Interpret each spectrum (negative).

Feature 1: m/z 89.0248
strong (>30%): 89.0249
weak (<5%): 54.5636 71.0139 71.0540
Ion C3H5O3-, likely [M-H]- of C3H6O3; structure open. Observed at 18.1 min. CE 40.
Possible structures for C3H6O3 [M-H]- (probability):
  Glyceraldehyde, O=CC(O)CO (0.06)
  Lactic acid, CC(O)C(=O)O (0.05)
  none of these (0.89)

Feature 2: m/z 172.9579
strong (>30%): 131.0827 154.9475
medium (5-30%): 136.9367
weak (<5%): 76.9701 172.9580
Likely inorganic or metal-containing ion. Observed at 18.6 min. CE 40.

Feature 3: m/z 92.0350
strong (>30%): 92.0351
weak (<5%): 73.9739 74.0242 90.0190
Tentative composition C2H6NO3-. Observed at 18.8 min. CE 40.

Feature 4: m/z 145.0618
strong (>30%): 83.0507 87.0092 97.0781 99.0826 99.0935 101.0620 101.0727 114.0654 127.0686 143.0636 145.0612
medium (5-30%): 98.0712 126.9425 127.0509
Fragment formulas: 127.0509 C5H7N2O2-, 101.0727 C4H9N2O-, 87.0092 C3H3O3-. Ion C5H9N2O3-, likely [M-H]- of C5H10N2O3; structure open. The spectrum may be mixed. Observed at 19.0 min. CE 40.

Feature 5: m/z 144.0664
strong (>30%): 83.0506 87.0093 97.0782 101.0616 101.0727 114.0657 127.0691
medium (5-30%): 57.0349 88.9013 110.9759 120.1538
Tentative composition C6H10NO3-. Much of the strong signal is not assigned to this ion. Observed at 19.2 min. CE 40.

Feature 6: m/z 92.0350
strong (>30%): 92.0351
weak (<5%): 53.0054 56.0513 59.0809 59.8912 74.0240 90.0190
Tentative composition C2H6NO3-. This ion alone may not settle the call. Observed at 19.7 min. CE 40.

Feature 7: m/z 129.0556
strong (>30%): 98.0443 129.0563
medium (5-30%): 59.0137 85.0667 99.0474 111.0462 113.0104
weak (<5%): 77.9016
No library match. No confident formula. Losses from the precursor: H2O to 111.0462, CO2 to 85.0667. Low-mass fragments fit 59.0137 C2H3O2-. Observed at 20.2 min. CE 40.

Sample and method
Species: Mus musculus
Instrument: Thermo Q Exactive Orbitrap
Extract: 80% methanol
Genotype: wild type
Strain: Rx-GFP knock-in EB5 embryonic stem cell line
Material: embryonic stem cell derived eye organoids
Treatment: none (no isotopic labeling)
Sample: chromatography: HILIC; XBridge BEH Amide (100 x 3.0mm, 3.5um)
Title: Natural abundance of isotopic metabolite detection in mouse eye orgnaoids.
